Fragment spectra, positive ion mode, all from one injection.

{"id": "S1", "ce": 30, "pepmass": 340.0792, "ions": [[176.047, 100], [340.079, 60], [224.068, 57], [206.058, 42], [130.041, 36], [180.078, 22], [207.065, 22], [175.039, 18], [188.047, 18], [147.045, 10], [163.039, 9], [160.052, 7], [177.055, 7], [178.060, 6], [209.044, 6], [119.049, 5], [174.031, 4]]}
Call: Candidate ion formulas, none certain: C16H13F3NO4+, score 0.46; C16H15NNaO6+, score 0.12. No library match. Observed at 5.6 min.

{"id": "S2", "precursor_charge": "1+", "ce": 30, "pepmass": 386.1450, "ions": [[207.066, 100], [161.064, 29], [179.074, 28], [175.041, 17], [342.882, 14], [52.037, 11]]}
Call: Composition C17H24NO9+; not identified further. This scan alone may not settle the call. Observed at 5.7 min.
Peak assignments: m/z 179.074 C13H9N+• | m/z 207.066 C11H11O4+

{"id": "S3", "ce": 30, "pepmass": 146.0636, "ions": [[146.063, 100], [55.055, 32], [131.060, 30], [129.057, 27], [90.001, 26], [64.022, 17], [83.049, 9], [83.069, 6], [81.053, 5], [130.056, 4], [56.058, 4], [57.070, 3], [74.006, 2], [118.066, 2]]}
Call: Ion formula probably C6H12NOS+. The spectrum may be mixed. Observed at 5.6 min.
Peak assignments: m/z 55.055 C4H7+ loss of C2H5NOS | m/z 57.070 C4H9+ loss of C2H3NOS | m/z 64.022 CH6NS+ loss of C5H6O | m/z 74.006 C2H4NS+ loss of C4H8O | m/z 83.049 C5H7O+ loss of CH5NS | m/z 90.001 C2H4NOS+ loss of C4H8 | m/z 146.063 precursor

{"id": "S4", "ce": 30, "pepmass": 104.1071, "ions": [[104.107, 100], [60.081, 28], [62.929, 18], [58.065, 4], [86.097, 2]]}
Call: [M]+ of C5H14NO; probably Choline, C[N+](C)(C)CCO or a near isomer. Observed at 5.6 min.
Possible structures for C5H14NO [M]+ (probability): Choline, C[N+](C)(C)CCO (0.46) | something else (0.54)
Peak assignments: m/z 58.065 C3H8N+ loss of C2H6O | m/z 60.081 C3H10N+ loss of C2H4O | m/z 86.097 C5H12N+ loss of H2O | m/z 104.107 precursor

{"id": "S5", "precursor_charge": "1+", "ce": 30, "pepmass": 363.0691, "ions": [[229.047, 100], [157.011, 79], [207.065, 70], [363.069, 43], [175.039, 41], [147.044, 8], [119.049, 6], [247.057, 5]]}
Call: Likely Sinapoyl malate, COc1cc(C=CC(=O)OC(CC(=O)O)C(=O)O)cc(OC)c1O (C15H16O9, [M+Na]+). Observed at 5.7 min.
Possible structures for C15H16O9 [M+Na]+ (probability): Sinapoyl malate, COc1cc(C=CC(=O)OC(CC(=O)O)C(=O)O)cc(OC)c1O (0.83) | something else (0.17)
Peak assignments: m/z 119.049 C8H7O+ | m/z 147.044 C9H7O2+ coumaroyl acylium | m/z 157.011 C4H6NaO5+ | m/z 175.039 C10H7O3+ | m/z 207.065 C11H11O4+ from *C(=O)C=Cc1cc(OC)c(O)c(OC)c1 | m/z 229.047 C11H10NaO4+ | m/z 363.069 precursor

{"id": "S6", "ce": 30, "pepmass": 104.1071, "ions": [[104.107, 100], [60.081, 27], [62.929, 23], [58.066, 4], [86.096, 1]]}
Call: [M]+ of C5H14NO; probably Choline, C[N+](C)(C)CCO or a near isomer. Observed at 5.7 min.
Possible structures for C5H14NO [M]+ (probability): Choline, C[N+](C)(C)CCO (0.46) | something else (0.54)
Peak assignments: m/z 58.066 C3H8N+ loss of C2H6O | m/z 60.081 C3H10N+ loss of C2H4O | m/z 86.096 C5H12N+ loss of H2O | m/z 104.107 precursor

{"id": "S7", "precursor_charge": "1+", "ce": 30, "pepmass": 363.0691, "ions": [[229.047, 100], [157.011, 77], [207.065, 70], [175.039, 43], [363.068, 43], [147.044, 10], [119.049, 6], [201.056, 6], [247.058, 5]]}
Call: Likely Sinapoyl malate, COc1cc(C=CC(=O)OC(CC(=O)O)C(=O)O)cc(OC)c1O (C15H16O9, [M+Na]+). Class: Cinnamic acids and derivatives. Observed at 5.6 min.
Possible structures for C15H16O9 [M+Na]+ (probability): Sinapoyl malate, COc1cc(C=CC(=O)OC(CC(=O)O)C(=O)O)cc(OC)c1O (0.83) | something else (0.17)
Peak assignments: m/z 119.049 C8H7O+ | m/z 147.044 C9H7O2+ coumaroyl acylium | m/z 157.011 C4H6NaO5+ | m/z 175.039 C10H7O3+ | m/z 207.065 C11H11O4+ from *C(=O)C=Cc1cc(OC)c(O)c(OC)c1 | m/z 229.047 C11H10NaO4+ | m/z 247.058 C11H12NaO5+ | m/z 363.068 precursor

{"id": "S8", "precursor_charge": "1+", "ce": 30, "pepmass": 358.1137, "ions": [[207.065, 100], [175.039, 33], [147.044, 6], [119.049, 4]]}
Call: [M+NH4]+ of C15H16O9; best candidate, uncertain: Sinapoyl malate, COc1cc(C=CC(=O)OC(CC(=O)O)C(=O)O)cc(OC)c1O. Observed at 5.7 min.
Possible structures for C15H16O9 [M+NH4]+ (probability): Sinapoyl malate, COc1cc(C=CC(=O)OC(CC(=O)O)C(=O)O)cc(OC)c1O (0.55) | something else (0.45)
Peak assignments: m/z 119.049 C8H7O+ | m/z 147.044 C9H7O2+ | m/z 175.039 C10H7O3+ | m/z 207.065 C11H11O4+

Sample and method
Source: Arabidopsis thaliana
Acquired on: Thermo Q Exactive HF hybrid Orbitrap
Material: plant tissue
Method: HILIC amide, positive mode
Data set: Arabidopsis Nit1 knockout metabolomics
